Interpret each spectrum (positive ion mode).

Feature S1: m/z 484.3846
468.3669 [8]
467.3660 [14]
327.2085 [13]
239.1517 [3]
229.2200 [9]
221.1406 [3]
185.1909 [3]
177.1146 [17] C11H15NO+•
141.1642 [7] C10H21+
133.0860 [59] C6H13O3+
99.1177 [3]
89.0602 [100] C4H9O2+
87.0450 [3]
85.1018 [19] C6H13+
Result: Tentatively CCCCCCCCCCOCCOCCOCCOCCOCCOCCOCCO or a related isomer (C24H50O8, [M+NH4]+). Likely class: Organooxygen compounds. Estimated probability 0.65. Observed at 5.2 min.
Structure candidates for C24H50O8 [M+NH4]+, most likely first: CCCCCCCCCCOCCOCCOCCOCCOCCOCCOCCO: 65%; something else: 35%

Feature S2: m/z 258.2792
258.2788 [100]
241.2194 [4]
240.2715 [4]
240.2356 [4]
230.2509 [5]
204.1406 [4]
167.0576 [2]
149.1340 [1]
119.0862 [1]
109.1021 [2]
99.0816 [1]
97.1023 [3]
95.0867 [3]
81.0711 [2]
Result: Tentative composition C16H36NO+. A better scan would help confirm this. Observed at 5.3 min.

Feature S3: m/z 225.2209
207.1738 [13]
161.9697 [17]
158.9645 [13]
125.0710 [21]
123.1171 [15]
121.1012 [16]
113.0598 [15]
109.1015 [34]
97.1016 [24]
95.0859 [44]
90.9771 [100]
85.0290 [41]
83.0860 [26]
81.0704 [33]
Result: C15H29O+; most likely C15H28O as [M+H]+. No structure assigned. Observed at 5.3 min.

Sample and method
Instrument: Q Exactive
Run type: blank
Study: MS Group 4 Person 4.1 through 4.4
